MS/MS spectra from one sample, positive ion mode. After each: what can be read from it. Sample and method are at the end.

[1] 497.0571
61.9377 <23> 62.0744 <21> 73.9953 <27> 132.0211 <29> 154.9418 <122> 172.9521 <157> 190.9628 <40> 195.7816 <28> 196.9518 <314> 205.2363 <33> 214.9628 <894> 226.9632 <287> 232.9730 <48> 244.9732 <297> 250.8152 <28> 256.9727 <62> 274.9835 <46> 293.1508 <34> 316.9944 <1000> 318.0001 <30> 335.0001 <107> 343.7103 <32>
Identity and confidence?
Likely inorganic or metal-containing ion. Retention 18 s.

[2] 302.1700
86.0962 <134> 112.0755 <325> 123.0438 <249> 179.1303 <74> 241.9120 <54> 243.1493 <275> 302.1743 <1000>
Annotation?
Low-mass fragments fit 123.0438 C7H7O2+, 112.0755 C6H10NO+, 86.0962 C5H12N+. Often a marker: 86.0962 (leucine or isoleucine immonium); isomers are possible. No formula scored well. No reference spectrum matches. Retention 272 s.

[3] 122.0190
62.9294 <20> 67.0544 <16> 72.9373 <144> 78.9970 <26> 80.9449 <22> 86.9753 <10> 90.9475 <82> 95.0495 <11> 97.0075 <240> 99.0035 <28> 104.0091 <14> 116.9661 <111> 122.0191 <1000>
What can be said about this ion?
Probably not a sample metabolite as such: magnesium adduct ion, MgC3H7O2Na+. A better scan would help confirm this. Retention 10 s.

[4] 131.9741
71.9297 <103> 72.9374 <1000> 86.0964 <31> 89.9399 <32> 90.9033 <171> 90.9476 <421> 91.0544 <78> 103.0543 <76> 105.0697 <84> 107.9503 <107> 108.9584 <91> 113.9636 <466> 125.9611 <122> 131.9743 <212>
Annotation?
Likely inorganic or metal-containing ion. Retention 171 s.

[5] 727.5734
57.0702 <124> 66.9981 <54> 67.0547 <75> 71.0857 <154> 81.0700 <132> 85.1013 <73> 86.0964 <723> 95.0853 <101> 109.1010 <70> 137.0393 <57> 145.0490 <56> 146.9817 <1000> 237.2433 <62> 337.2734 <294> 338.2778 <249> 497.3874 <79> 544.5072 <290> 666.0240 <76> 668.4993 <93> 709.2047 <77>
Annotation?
Low-mass fragments fit 109.1010 C8H13+, 95.0853 C7H11+, 86.0964 C5H12N+, 85.1013 C6H13+, 81.0700 C6H9+, 71.0857 C5H11+, 67.0547 C5H7+, 57.0702 C4H9+. Often a marker: 86.0964 (leucine or isoleucine immonium); isomers are possible. No formula scored well. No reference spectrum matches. Retention 397 s.

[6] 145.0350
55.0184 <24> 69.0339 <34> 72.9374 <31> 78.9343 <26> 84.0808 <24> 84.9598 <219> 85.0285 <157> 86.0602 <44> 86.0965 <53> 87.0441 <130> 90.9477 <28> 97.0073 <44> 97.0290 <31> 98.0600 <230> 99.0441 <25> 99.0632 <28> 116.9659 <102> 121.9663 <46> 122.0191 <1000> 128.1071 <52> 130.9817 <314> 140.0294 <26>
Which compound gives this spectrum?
Low-mass fragments fit 87.0441 C4H7O2+. No formula scored well. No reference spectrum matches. Retention 27 s.

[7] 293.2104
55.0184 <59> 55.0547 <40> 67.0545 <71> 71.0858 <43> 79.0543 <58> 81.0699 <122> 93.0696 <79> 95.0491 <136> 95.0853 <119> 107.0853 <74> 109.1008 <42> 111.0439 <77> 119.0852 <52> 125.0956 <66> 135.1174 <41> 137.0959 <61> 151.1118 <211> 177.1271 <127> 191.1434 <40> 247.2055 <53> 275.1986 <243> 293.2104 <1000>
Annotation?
Composition C18H29O3+; not identified further. Retention 370 s.
Annotated peaks: 55.0184 C3H3O+; 55.0547 C4H7+; 67.0545 C5H7+; 71.0858 C5H11+; 79.0543 C6H7+; 81.0699 C6H9+; 93.0696 C7H9+; 95.0491 C6H7O+; 95.0853 C7H11+; 107.0853 C8H11+; 109.1008 C8H13+; 111.0439 C6H7O2+; 119.0852 C9H11+; 125.0956 C8H13O+; 135.1174 C10H15+; 137.0959 C9H13O+; 151.1118 C10H15O+; 177.1271 C12H17O+; 191.1434 C13H19O+; 247.2055 C17H27O+ loss of CH2O2; 293.2104 precursor

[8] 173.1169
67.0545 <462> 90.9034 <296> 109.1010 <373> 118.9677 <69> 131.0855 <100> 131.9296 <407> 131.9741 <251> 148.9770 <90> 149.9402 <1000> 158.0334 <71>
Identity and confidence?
C9H17O3+; most likely C9H16O3 as [M+H]+. No structure assigned. Some main peaks are unassigned, so the spectrum may be mixed. Retention 338 s.

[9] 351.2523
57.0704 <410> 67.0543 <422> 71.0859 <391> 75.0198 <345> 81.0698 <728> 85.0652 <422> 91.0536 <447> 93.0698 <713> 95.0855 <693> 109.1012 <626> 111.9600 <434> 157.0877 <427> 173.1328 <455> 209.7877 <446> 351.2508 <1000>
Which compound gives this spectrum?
A weak lead: FA 21:4;O2, C21H34O4, [M+H]+. Retention 277 s.
Annotated peaks: 57.0704 C4H9+; 67.0543 C5H7+; 71.0859 C5H11+; 81.0698 C6H9+; 85.0652 C5H9O+; 91.0536 C7H7+; 93.0698 C7H9+; 95.0855 C7H11+; 109.1012 C8H13+; 173.1328 C13H17+; 351.2508 precursor

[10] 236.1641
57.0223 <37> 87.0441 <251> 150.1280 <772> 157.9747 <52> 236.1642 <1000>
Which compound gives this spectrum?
C14H22NO2+; most likely C14H21NO2 as [M+H]+. No structure assigned. Retention 156 s.
Ranked candidates for C14H21NO2 [M+H]+: 4-(N-butylanilino)butanoic acid, CCCCN(CCCC(=O)O)c1ccccc1 (0.12); other (0.88)
Annotated peaks: 87.0441 C4H7O2+; 150.1280 C10H16N+ loss of C4H6O2; 236.1642 precursor

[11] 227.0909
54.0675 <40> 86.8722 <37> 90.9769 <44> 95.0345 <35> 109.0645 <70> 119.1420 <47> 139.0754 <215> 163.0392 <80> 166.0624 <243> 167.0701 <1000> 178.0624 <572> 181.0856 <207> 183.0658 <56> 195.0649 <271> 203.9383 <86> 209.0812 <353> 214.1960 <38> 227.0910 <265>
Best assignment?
Composition C11H15O5+; not identified further. A better scan would help confirm this. Retention 129 s.
Annotated peaks: 109.0645 C7H9O+; 139.0754 C8H11O2+ loss of C3H4O3; 163.0392 C9H7O3+ loss of C2H8O2; 166.0624 C9H10O3+•; 167.0701 C9H11O3+ loss of C2H4O2; 178.0624 C10H10O3+•; 181.0856 C10H13O3+ loss of CH2O2; 183.0658 C9H11O4+ loss of C2H4O; 195.0649 C10H11O4+ loss of CH4O; 209.0812 C11H13O4+ loss of H2O; 227.0910 precursor

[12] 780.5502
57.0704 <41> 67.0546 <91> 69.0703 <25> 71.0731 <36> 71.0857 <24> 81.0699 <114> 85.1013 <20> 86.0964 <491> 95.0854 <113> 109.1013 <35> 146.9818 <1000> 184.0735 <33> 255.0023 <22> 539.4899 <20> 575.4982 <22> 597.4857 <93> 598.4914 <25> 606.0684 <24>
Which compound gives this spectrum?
C42H80NNaO8P+; most likely C42H80NO8P as [M+Na]+. No structure assigned. Retention 403 s.
Annotated peaks: 57.0704 C4H9+; 67.0546 C5H7+; 81.0699 C6H9+; 86.0964 C5H12N+; 95.0854 C7H11+; 146.9818 C2H5NaO4P+

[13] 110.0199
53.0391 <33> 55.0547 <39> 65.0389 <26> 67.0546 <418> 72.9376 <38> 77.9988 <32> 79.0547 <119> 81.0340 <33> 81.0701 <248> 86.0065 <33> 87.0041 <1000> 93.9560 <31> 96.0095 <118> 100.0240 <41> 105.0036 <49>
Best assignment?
No formula scored well. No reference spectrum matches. Retention 216 s.

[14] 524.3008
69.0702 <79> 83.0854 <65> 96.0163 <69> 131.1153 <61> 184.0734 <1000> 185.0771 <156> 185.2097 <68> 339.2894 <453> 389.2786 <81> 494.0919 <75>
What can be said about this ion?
Low-mass fragments fit 83.0854 C6H11+, 69.0702 C5H9+. No formula scored well. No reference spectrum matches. Retention 355 s.

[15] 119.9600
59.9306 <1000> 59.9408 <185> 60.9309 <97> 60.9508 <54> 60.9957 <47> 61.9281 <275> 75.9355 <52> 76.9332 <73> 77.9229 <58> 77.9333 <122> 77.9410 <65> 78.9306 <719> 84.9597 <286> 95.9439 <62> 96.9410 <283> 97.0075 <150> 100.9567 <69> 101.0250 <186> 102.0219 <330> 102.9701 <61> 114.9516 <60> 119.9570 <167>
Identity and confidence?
Likely inorganic or metal-containing ion. Retention 13 s.

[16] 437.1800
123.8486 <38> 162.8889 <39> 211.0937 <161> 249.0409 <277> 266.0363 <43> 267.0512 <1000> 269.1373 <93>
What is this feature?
Composition C22H29O9+; not identified further. This ion alone may not settle the call. Retention 194 s.

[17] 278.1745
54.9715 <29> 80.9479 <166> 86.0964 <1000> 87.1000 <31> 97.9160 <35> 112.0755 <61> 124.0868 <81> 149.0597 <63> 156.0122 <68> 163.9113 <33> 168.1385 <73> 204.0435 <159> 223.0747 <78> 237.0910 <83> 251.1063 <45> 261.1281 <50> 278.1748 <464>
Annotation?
C16H24NO3+; most likely C16H23NO3 as [M+H]+. No structure assigned. A better scan would help confirm this. Retention 243 s.
Ranked candidates for C16H23NO3 [M+H]+: O=C(CCCCc1ccc(O)c(O)c1)N1CCCCC1 (0.44); other (0.56)
Annotated peaks: 86.0964 C5H12N+; 112.0755 C6H10NO+; 149.0597 C9H9O2+; 168.1385 C10H18NO+; 278.1748 precursor

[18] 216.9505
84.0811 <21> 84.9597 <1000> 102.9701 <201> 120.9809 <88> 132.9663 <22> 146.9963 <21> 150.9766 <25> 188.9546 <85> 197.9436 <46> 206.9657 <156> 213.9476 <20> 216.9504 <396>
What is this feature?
Likely inorganic or metal-containing ion. Retention 14 s.

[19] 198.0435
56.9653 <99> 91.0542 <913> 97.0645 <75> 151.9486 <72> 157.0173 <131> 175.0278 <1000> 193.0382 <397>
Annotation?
Likely metal adduct ion. Retention 196 s.

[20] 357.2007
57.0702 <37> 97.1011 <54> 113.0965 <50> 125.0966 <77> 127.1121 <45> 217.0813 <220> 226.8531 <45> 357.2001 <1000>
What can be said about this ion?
Low-mass fragments fit 127.1121 C8H15O+, 125.0966 C8H13O+, 113.0965 C7H13O+, 97.1011 C7H13+, 57.0702 C4H9+. No formula scored well. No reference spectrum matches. Retention 337 s.

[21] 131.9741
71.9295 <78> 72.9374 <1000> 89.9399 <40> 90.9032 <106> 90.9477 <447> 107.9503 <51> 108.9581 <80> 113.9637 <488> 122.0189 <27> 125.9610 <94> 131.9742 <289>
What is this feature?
Likely inorganic or metal-containing ion. Retention 51 s.

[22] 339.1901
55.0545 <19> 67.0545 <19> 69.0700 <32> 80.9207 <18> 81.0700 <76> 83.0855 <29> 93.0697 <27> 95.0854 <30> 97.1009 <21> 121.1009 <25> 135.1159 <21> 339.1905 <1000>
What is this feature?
Low-mass fragments fit 121.1009 C9H13+, 97.1009 C7H13+, 95.0854 C7H11+, 93.0697 C7H9+, 83.0855 C6H11+, 81.0700 C6H9+, 69.0700 C5H9+, 67.0545 C5H7+, 55.0545 C4H7+. Ranked ion formulas (unconfirmed): C17H27N2O5+, score 0.40. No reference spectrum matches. Retention 395 s.

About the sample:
Sample origin: Homo sapiens
MS platform: Q Exactive
Preparation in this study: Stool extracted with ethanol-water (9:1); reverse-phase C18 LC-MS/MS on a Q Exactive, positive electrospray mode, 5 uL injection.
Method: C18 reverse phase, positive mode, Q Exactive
Treatment: baseline (normal sleep)
Material: stool
Time: visit 1
Extract: ethanol-water (9:1)
Dataset: ONR Primary - Stool
Tags: metabolomics, GNPS, Humans, Sleep
Accession: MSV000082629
